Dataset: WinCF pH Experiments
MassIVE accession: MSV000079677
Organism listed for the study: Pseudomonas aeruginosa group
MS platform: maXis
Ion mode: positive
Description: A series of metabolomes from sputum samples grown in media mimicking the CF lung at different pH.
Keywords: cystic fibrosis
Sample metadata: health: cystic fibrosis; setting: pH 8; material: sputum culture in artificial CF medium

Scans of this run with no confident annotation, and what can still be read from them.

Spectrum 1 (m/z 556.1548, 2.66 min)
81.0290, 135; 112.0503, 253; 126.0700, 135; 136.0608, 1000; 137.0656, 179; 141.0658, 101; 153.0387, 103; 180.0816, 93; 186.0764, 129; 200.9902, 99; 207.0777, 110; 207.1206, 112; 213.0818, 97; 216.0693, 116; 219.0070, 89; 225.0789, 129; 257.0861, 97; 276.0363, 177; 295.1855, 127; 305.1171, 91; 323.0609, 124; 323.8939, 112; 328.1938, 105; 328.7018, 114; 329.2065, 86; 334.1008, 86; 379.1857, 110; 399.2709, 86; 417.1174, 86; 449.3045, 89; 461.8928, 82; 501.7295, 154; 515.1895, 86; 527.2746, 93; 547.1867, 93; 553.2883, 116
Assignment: Assigned ions: 207.0777 C8H16O4P+, 153.0387 C4H9O6+, 112.0503 C4H6N3O+. Ion formula probably C20H27N7O10P+.
Candidates for C20H26N7O10P [M+H]+, with the chance of each: Cc1cn(C2CC(OP(=O)(O)OCC3OC(n4cnc5c(N)ncnc54)CC3O)C(CO)O2)c(=O)[nH]c1=O: 38%; Cc1cn(C2CC(O)C(COP(=O)(O)OC3CC(n4cnc5c(N)ncnc54)OC3CO)O2)c(=O)[nH]c1=O: 4%; something else: 58%

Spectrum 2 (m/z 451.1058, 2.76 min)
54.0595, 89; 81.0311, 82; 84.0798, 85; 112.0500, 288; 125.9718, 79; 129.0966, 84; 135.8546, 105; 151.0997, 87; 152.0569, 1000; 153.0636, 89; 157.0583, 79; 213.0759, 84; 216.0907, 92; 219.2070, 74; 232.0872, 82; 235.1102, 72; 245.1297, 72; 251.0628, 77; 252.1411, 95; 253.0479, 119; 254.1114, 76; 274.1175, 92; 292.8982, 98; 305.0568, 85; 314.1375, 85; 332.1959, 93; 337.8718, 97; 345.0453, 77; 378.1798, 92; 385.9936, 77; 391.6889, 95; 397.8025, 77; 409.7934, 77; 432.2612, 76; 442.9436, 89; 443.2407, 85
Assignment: Low-mass fragments fit 112.0500 C4H6N3O+, 84.0798 C5H10N+.

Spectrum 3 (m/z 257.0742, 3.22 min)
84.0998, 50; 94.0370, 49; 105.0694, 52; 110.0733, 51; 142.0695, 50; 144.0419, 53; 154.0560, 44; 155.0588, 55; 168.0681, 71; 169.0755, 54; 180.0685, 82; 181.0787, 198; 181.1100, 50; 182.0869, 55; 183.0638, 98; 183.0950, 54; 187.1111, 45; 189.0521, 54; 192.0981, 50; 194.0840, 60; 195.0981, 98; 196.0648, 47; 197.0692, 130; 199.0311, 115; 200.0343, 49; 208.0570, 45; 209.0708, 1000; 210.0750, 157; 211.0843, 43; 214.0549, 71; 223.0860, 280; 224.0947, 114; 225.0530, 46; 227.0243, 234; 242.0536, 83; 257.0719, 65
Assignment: Neutral losses: H2S to 223.0860, CH4S to 209.0708. Main product ions: 223.0860 C14H11N2O+, 209.0708 C13H9N2O+, 199.0311 C11H7N2S+, 169.0755 C11H9N2+, 105.0694 C8H9+. Ion formula probably C14H13N2OS+.
Candidates for C14H12N2OS [M+H]+, with the chance of each: pittsburgh compound b unlabelled, CNc1ccc(-c2nc3ccc(O)cc3s2)cc1: 46%; something else: 54%

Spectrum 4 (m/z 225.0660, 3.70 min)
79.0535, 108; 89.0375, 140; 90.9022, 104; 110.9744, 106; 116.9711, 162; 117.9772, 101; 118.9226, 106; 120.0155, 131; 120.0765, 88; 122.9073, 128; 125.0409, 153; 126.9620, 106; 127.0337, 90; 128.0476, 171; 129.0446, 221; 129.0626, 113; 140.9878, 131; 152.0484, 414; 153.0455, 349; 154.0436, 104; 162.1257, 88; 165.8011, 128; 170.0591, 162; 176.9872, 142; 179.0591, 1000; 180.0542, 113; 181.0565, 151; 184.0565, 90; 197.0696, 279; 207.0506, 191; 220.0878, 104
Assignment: Neutral losses: CH2O2 to 179.0591. [M+H]+ of C13H8N2O2; best candidate, uncertain: phenazine-1-carboxylic acid, O=C(O)c1cccc2nc3ccccc3nc12.
Candidates for C13H8N2O2 [M+H]+, with the chance of each: phenazine-1-carboxylic acid, O=C(O)c1cccc2nc3ccccc3nc12: 57%; something else: 43%

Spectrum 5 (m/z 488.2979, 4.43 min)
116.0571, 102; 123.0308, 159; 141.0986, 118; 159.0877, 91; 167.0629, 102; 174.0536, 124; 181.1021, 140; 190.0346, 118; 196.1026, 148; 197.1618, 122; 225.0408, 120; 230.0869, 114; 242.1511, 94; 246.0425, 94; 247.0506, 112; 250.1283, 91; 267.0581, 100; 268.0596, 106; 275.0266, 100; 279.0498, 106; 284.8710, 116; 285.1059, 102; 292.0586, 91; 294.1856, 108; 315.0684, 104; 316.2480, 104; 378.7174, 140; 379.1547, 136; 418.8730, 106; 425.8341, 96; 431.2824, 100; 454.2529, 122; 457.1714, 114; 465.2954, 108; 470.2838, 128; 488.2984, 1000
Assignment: Ion formula probably C26H43NNaO6+. This scan alone may not settle the call.

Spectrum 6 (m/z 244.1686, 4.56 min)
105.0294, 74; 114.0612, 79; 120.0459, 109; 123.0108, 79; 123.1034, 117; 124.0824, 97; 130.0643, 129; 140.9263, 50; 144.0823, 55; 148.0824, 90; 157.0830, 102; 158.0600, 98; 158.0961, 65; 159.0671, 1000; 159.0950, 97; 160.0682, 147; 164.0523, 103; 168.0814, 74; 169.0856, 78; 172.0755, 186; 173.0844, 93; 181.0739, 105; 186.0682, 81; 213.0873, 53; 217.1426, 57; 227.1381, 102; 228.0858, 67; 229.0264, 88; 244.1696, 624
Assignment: C16H22NO+; most likely C16H21NO as [M+H]+. No structure assigned. Class: Quinolines and derivatives.
Candidates for C16H21NO [M+H]+, with the chance of each: 2-(5-methylhexyl)-1H-quinolin-4-one, CC(C)CCCCc1cc(=O)c2ccccc2[nH]1: 10%; HHQ, CCCCCCCc1cc(=O)c2ccccc2[nH]1: 5%; something else: 85%

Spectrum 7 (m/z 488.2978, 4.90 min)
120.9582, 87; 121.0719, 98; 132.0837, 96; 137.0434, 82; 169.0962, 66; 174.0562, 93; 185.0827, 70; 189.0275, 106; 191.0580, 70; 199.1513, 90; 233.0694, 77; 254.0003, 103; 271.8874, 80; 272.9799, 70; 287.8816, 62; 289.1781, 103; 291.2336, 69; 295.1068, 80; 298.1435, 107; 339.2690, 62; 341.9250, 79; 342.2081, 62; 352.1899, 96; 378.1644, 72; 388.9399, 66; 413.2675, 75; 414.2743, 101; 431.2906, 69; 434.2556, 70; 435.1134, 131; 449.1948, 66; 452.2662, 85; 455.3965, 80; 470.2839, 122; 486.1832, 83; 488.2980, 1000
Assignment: Neutral losses: C2H5NO2 to 413.2675. Ion formula probably C26H43NNaO6+. This scan alone may not settle the call.

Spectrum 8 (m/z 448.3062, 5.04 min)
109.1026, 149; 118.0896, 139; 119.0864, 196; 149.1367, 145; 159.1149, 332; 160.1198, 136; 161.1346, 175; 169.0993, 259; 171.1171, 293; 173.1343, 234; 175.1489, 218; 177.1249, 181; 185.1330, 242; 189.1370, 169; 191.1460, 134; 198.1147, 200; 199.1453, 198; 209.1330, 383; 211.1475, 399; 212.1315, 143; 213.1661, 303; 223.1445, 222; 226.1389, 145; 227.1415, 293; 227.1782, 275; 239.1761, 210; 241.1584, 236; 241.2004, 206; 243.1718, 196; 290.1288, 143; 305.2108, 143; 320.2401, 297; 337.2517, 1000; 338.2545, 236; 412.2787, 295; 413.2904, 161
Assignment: Assigned ions: 337.2517 C24H33O+, 227.1782 C17H23+, 227.1415 C16H19O+, 211.1475 C16H19+, 209.1330 C16H17+, 171.1171 C13H15+. [M+H-H2O]+ of C26H43NO6; a weak lead is glycocholic acid, CC(CCC(=O)NCC(=O)O)C1CCC2C3C(O)CC4CC(O)CCC4(C)C3CC(O)C12C or something close to it.

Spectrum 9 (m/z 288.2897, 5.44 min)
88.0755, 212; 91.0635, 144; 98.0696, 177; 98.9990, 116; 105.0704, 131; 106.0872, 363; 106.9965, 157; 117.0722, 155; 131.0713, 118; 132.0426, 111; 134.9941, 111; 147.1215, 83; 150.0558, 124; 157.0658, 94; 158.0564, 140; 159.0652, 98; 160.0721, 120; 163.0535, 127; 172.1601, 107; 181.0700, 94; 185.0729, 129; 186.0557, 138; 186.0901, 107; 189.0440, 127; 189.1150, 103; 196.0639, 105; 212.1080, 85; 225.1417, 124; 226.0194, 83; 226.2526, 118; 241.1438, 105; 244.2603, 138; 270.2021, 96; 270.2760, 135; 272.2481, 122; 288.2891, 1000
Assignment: The ion is C17H38NO2+. Much of the strong signal is not assigned to this ion.

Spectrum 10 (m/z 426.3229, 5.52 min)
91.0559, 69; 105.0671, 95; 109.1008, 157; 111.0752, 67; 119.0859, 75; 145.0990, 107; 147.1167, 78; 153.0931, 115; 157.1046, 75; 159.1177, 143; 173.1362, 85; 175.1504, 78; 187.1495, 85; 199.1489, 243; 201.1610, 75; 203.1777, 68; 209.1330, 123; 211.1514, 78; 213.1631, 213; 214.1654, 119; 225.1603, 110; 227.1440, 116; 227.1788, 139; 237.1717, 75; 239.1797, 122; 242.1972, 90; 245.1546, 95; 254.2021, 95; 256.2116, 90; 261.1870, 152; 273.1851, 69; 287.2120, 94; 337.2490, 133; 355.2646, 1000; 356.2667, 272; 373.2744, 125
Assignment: Likely cholic acid, CC(CCC(=O)O)C1CCC2C3C(O)CC4CC(O)CCC4(C)C3CC(O)C12C or a close isomer (C24H40O5, [M+NH4]+).
Candidates for C24H40O5 [M+NH4]+, with the chance of each: cholic acid, CC(CCC(=O)O)C1CCC2C3C(O)CC4CC(O)CCC4(C)C3CC(O)C12C: 34%; Muricholic acid, CC(CCC(=O)O)C1CCC2C3C(O)C(O)C4CC(O)CCC4(C)C3CCC12C: 9%; CC(C(=O)O)C(C)C1CCC2C3C(O)CC4CC(O)CCC4(C)C3CC(O)C12C: 7%; avicholic acid, CC(CCC(=O)O)C1C(O)CC2C3C(O)CC4CC(O)CCC4(C)C3CCC21C: 6%; 1,3,12-Trihydroxycholan-24-oic acid, CC(CCC(=O)O)C1CCC2C3CCC4CC(O)CC(O)C4(C)C3CC(O)C12C: 4%; something else: 40%

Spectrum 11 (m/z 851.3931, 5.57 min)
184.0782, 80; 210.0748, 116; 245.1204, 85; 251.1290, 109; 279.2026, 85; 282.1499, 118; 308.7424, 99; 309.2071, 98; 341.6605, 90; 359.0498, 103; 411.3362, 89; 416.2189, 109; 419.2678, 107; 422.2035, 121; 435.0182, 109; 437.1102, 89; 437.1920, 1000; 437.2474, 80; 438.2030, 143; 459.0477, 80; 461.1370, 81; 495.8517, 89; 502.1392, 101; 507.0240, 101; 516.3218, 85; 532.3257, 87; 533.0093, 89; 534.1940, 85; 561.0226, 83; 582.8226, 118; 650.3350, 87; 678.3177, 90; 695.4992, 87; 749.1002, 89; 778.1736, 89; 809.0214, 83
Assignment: Ion formula probably C48H60NaO12+. This scan alone may not settle the call.

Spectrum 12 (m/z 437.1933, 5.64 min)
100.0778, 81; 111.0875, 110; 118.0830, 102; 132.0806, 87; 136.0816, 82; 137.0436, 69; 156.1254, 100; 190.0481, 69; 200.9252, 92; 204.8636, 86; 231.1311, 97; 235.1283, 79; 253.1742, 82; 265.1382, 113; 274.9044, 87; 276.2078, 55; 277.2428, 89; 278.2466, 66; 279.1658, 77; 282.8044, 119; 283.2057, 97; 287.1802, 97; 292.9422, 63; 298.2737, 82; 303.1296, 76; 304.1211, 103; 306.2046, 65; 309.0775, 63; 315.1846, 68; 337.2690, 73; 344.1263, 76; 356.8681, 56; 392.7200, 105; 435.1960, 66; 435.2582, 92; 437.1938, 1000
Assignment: Ion formula probably C24H30NaO6+. This scan alone may not settle the call.

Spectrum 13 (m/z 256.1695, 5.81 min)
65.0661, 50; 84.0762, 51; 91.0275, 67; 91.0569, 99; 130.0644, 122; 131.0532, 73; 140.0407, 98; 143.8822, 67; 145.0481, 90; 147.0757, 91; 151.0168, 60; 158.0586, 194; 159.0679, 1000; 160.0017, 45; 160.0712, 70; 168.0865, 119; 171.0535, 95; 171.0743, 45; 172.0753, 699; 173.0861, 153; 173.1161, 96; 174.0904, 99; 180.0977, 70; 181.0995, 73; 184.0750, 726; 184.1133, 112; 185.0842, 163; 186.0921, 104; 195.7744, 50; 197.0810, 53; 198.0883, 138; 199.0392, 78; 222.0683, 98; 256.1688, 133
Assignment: Candidate ion formulas, none certain: C17H22NO+ 0.95. If right, neutral C17H21NO, [M+H]+. Assuming C17H22NO+: peaks explained: 186.0921 C12H12NO+, 184.0750 C12H10NO+, 174.0904 C11H12NO+, 172.0753 C11H10NO+, 130.0644 C9H8N+.

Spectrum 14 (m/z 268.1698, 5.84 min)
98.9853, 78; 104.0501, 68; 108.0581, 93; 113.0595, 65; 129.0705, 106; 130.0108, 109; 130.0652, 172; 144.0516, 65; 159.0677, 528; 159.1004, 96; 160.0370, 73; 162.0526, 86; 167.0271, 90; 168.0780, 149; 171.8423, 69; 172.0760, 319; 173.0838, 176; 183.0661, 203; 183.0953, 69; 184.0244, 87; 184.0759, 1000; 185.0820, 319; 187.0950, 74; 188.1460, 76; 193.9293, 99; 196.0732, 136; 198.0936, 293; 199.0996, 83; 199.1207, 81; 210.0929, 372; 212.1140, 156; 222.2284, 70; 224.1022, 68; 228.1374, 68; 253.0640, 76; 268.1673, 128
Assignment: Low-mass fragments fit 130.0652 C9H8N+, 129.0705 C10H9+, 104.0501 C7H6N+.

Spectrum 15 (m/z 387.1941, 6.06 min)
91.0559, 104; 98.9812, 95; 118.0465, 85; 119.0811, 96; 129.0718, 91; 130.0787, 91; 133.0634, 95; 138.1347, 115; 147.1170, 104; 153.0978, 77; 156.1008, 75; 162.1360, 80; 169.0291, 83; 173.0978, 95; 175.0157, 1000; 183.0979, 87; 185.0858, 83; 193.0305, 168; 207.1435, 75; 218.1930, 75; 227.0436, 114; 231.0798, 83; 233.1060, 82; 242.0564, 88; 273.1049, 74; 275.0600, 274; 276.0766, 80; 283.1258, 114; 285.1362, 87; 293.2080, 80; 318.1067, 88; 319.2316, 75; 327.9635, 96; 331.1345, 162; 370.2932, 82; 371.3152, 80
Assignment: Ion formula probably C21H27N2O5+. This scan alone may not settle the call. Much of the strong signal is not assigned to this ion.
